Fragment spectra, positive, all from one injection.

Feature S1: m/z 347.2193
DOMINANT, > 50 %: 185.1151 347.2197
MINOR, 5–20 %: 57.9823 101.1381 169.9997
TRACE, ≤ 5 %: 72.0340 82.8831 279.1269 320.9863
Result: Tentative composition C19H32NaO4+. Another ion of the same compound would help confirm this. (p = 0.64). It comes off at 22.7 min.
Peak formulas, by exact mass: m/z 185.1151 C8H18NaO3+ (loss of C11H14O); m/z 347.2197 precursor

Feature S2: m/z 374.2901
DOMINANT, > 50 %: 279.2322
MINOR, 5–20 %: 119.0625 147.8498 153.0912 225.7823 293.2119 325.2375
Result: Tentative composition C20H40NO5+. (p = 0.51). It comes off at 22.7 min.
Peak formulas, by exact mass: m/z 153.0912 C9H13O2+; m/z 279.2322 C18H31O2+ (loss of C2H9NO3); m/z 293.2119 C18H29O3+ (loss of C2H11NO2); m/z 325.2375 C19H33O4+ (loss of CH7NO)

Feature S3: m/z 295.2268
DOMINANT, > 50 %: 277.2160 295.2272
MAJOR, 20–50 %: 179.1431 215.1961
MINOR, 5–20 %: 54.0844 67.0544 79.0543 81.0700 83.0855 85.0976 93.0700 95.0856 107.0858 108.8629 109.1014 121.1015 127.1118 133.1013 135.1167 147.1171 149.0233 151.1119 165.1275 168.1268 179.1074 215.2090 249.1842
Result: Ion C18H31O3+, likely [M+H]+ of C18H30O3; structure open. (p = 0.72). It comes off at 22.7 min.
Peak formulas, by exact mass: m/z 67.0544 C5H7+; m/z 79.0543 C6H7+; m/z 81.0700 C6H9+; m/z 83.0855 C6H11+; m/z 93.0700 C7H9+; m/z 95.0856 C7H11+; m/z 107.0858 C8H11+ (loss of C10H20O3); m/z 109.1014 C8H13+ (loss of C10H18O3); m/z 127.1118 C8H15O+ (loss of C10H16O2); m/z 133.1013 C10H13+ (loss of C8H18O3); m/z 135.1167 C10H15+ (loss of C8H16O3); m/z 147.1171 C11H15+ (loss of C7H16O3); m/z 151.1119 C10H15O+ (loss of C8H16O2); m/z 165.1275 C11H17O+ (loss of C7H14O2); m/z 179.1074 C11H15O2+ (loss of C7H16O); m/z 179.1431 C12H19O+ (loss of C6H12O2); m/z 277.2160 C18H29O2+ (loss of H2O); m/z 295.2272 precursor

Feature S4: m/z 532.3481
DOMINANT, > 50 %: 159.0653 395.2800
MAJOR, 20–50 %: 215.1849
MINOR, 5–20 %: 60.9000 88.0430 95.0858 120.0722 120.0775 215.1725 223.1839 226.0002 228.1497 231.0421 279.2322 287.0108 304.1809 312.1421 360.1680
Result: Ion C27H50NO9+, likely [M+NH4]+ of C27H46O9; structure open. A better scan would help confirm this. (p = 0.93). It comes off at 22.7 min.
Peak formulas, by exact mass: m/z 95.0858 C7H11+; m/z 159.0653 C7H11O4+; m/z 279.2322 C18H31O2+; m/z 395.2800 C23H39O5+ (loss of C4H11NO4)

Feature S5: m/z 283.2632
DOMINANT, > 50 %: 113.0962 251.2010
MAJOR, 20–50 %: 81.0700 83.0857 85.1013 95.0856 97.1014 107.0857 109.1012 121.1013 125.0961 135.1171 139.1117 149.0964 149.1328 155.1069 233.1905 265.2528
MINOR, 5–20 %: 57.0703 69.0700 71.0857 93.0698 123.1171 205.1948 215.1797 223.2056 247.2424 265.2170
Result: Ion C18H35O2+, likely [M+H]+ of C18H34O2; structure open. (p = 0.83). It comes off at 22.8 min.
Peak formulas, by exact mass: m/z 57.0703 C4H9+; m/z 69.0700 C5H9+; m/z 71.0857 C5H11+; m/z 81.0700 C6H9+; m/z 83.0857 C6H11+; m/z 85.1013 C6H13+ (loss of C12H22O2); m/z 93.0698 C7H9+ (loss of C11H26O2); m/z 95.0856 C7H11+ (loss of C11H24O2); m/z 97.1014 C7H13+ (loss of C11H22O2); m/z 107.0857 C8H11+ (loss of C10H24O2); m/z 109.1012 C8H13+ (loss of C10H22O2); m/z 113.0962 C7H13O+ (loss of C11H22O); m/z 123.1171 C9H15+ (loss of C9H20O2); m/z 125.0961 C8H13O+ (loss of C10H22O); m/z 135.1171 C10H15+ (loss of C8H20O2); m/z 139.1117 C9H15O+ (loss of C9H20O); m/z 149.1328 C11H17+ (loss of C7H18O2); m/z 155.1069 C9H15O2+ (loss of C9H20); m/z 205.1948 C15H25+ (loss of C3H10O2); m/z 223.2056 C15H27O+ (loss of C3H8O); m/z 247.2424 C18H31+ (loss of 2 H2O); m/z 265.2528 C18H33O+ (loss of H2O)

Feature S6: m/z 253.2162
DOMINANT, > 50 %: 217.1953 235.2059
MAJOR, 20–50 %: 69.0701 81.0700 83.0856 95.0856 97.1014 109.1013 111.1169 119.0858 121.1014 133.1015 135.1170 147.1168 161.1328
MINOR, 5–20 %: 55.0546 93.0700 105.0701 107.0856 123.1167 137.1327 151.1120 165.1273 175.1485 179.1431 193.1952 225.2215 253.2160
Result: A weak lead: FA 16:1;O, C16H30O3, [M+H-H2O]+. (p = 0.65). It comes off at 22.8 min.
Peak formulas, by exact mass: m/z 55.0546 C4H7+ (loss of C12H22O2); m/z 69.0701 C5H9+ (loss of C11H20O2); m/z 81.0700 C6H9+ (loss of C10H20O2); m/z 83.0856 C6H11+ (loss of C10H18O2); m/z 93.0700 C7H9+ (loss of C9H20O2); m/z 95.0856 C7H11+ (loss of C9H18O2); m/z 97.1014 C7H13+ (loss of C9H16O2); m/z 105.0701 C8H9+ (loss of C8H20O2); m/z 107.0856 C8H11+ (loss of C8H18O2); m/z 109.1013 C8H13+ (loss of C8H16O2); m/z 111.1169 C8H15+ (loss of C8H14O2); m/z 119.0858 C9H11+ (loss of C7H18O2); m/z 123.1167 C9H15+ (loss of C7H14O2); m/z 133.1015 C10H13+ (loss of C6H16O2); m/z 135.1170 C10H15+ (loss of C6H14O2); m/z 137.1327 C10H17+ (loss of C6H12O2); m/z 151.1120 C10H15O+ (loss of C6H14O); m/z 165.1273 C11H17O+ (loss of C5H12O); m/z 175.1485 C13H19+ (loss of C3H10O2); m/z 179.1431 C12H19O+ (loss of C4H10O); m/z 193.1952 C14H25+ (loss of C2H4O2); m/z 217.1953 C16H25+ (loss of 2 H2O); m/z 225.2215 C15H29O+ (loss of CO); m/z 235.2059 C16H27O+ (loss of H2O); m/z 253.2160 precursor

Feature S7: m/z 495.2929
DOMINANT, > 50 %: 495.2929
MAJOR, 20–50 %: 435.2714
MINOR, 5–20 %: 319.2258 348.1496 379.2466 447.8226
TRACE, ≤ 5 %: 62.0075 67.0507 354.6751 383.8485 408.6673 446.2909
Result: Tentative composition C25H44NaO8+. (p = 0.68). It comes off at 22.8 min.
Peak formulas, by exact mass: m/z 319.2258 C18H32NaO3+ (loss of C7H12O5); m/z 379.2466 C20H36NaO5+ (loss of C5H8O3); m/z 435.2714 C23H40NaO6+ (loss of C2H4O2); m/z 495.2929 precursor

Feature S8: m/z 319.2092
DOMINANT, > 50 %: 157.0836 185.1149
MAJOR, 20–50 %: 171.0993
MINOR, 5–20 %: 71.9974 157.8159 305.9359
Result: No formula scored well. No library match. It comes off at 22.9 min.

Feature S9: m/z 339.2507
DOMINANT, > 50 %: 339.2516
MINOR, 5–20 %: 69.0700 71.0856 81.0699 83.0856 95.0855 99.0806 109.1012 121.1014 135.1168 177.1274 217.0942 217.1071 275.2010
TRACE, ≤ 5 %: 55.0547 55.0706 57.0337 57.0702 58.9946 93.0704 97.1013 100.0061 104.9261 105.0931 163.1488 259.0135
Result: Fragments with one fitting formula: 135.1168 C10H15+, 109.1012 C8H13+, 99.0806 C6H11O+, 97.1013 C7H13+, 95.0855 C7H11+, 93.0704 C7H9+, 83.0856 C6H11+, 81.0699 C6H9+, 71.0856 C5H11+, 69.0700 C5H9+, 57.0702 C4H9+, 57.0337 C3H5O+, 55.0547 C4H7+. No formula scored well. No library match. It comes off at 22.9 min.

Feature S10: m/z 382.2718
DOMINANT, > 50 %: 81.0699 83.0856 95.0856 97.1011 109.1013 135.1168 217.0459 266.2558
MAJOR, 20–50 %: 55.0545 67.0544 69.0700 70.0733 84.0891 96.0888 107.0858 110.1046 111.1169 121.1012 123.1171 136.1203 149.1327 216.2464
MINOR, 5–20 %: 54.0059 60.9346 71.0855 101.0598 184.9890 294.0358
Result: Tentative composition C18H41NO5P+. (p = 0.55). It comes off at 22.9 min.
Peak formulas, by exact mass: m/z 55.0545 C4H7+; m/z 67.0544 C5H7+; m/z 69.0700 C5H9+; m/z 71.0855 C5H11+; m/z 81.0699 C6H9+; m/z 83.0856 C6H11+; m/z 95.0856 C7H11+; m/z 97.1011 C7H13+; m/z 101.0598 C5H9O2+; m/z 107.0858 C8H11+; m/z 109.1013 C8H13+; m/z 111.1169 C8H15+; m/z 123.1171 C9H15+; m/z 135.1168 C10H15+; m/z 149.1327 C11H17+

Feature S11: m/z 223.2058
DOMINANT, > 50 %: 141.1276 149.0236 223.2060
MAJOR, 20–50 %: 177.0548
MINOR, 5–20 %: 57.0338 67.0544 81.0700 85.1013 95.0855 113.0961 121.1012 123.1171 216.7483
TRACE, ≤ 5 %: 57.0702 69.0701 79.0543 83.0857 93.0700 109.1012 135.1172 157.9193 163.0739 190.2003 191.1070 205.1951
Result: Ion C15H27O+, likely [M+H]+ of C15H26O; structure open. (p = 0.87). It comes off at 23.1 min.
Peak formulas, by exact mass: m/z 57.0338 C3H5O+ (loss of C12H22); m/z 67.0544 C5H7+ (loss of C10H20O); m/z 81.0700 C6H9+ (loss of C9H18O); m/z 83.0857 C6H11+ (loss of C9H16O); m/z 85.1013 C6H13+ (loss of C9H14O); m/z 93.0700 C7H9+ (loss of C8H18O); m/z 95.0855 C7H11+ (loss of C8H16O); m/z 113.0961 C7H13O+ (loss of C8H14); m/z 123.1171 C9H15+ (loss of C6H12O); m/z 141.1276 C9H17O+ (loss of C6H10); m/z 205.1951 C15H25+ (loss of H2O); m/z 223.2060 precursor
Chance of each structure for C15H26O [M+H]+: CCCCCCC(=O)C=CC1CCCCC1 (in silico) 0.07; pentadeca-12,14-dien-7-one, C=CC=CCCCCC(=O)CCCCCC 0.04; none of these 0.89

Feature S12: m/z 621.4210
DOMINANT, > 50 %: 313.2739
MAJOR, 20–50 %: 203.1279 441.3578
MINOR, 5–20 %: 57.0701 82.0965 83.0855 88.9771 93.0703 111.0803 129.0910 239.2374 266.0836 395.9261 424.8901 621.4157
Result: Mass differences fit C6H12O6 to 441.3578. Ranked ion formulas (unconfirmed): C32H61O11+ 0.85. The first would be C32H60O11 as [M+H]+. Under C32H61O11+: assigned ions: 441.3578 C26H49O5+, 313.2739 C19H37O3+, 239.2374 C16H31O+, 203.1279 C10H19O4+, 129.0910 C7H13O2+, 111.0803 C7H11O+, 93.0703 C7H9+, 83.0855 C6H11+, 57.0701 C4H9+. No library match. It comes off at 23.2 min.

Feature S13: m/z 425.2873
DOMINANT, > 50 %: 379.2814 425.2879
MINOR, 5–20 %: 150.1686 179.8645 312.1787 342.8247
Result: Tentative composition C22H42NaO6+. (p = 0.60). It comes off at 23.2 min.
Peak formulas, by exact mass: m/z 379.2814 C21H40NaO4+ (loss of CH2O2); m/z 425.2879 precursor
Chance of each structure for C22H42O6 [M+Na]+: Span 40, CCCCCCCCCCCCCCCC(=O)OCC(O)C1OCC(O)C1O 0.34; none of these 0.66

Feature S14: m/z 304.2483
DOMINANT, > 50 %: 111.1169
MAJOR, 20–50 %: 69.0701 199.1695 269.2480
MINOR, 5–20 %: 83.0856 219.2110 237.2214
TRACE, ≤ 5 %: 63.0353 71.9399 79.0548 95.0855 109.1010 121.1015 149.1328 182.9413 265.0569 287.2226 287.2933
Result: Tentatively 2,2,4-Trimethyl-1,3-pentadienol diisobutyrate, CC(C)C(=O)OCC(C)(C)C(OC(=O)C(C)C)C(C)C or a related isomer (C16H30O4, [M+NH4]+). (p = 0.62). It comes off at 23.3 min.
Peak formulas, by exact mass: m/z 69.0701 C5H9+; m/z 83.0856 C6H11+; m/z 111.1169 C8H15+ (loss of C8H19NO4); m/z 149.1328 C11H17+ (loss of C5H17NO4); m/z 199.1695 C12H23O2+ (loss of C4H11NO2)
Chance of each structure for C16H30O4 [M+NH4]+: 2,2,4-Trimethyl-1,3-pentadienol diisobutyrate, CC(C)C(=O)OCC(C)(C)C(OC(=O)C(C)C)C(C)C 0.46; (3-butanoyloxy-2,2,4-trimethylpentyl) butanoate, CCCC(=O)OCC(C)(C)C(OC(=O)CCC)C(C)C 0.10; 2,4,4-trimethylpentane-1,3-diyl bis(2-methylpropanoate), CC(C)C(=O)OCC(C)C(OC(=O)C(C)C)C(C)(C)C 0.04; none of these 0.40

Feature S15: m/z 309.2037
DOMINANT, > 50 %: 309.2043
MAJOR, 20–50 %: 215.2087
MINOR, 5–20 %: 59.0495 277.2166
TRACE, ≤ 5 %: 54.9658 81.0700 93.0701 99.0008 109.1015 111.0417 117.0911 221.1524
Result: Ion formula C16H30NaO4+; adduct and structure open. Another ion of the same compound would help confirm this. It comes off at 23.4 min.

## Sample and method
Source given for the study: environmental samples
Study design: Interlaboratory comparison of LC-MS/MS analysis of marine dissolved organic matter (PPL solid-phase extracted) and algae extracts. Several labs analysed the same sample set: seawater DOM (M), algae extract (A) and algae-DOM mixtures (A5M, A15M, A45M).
Method: laboratory 24
Material: algae extract
Extract: PPL solid-phase extraction
Data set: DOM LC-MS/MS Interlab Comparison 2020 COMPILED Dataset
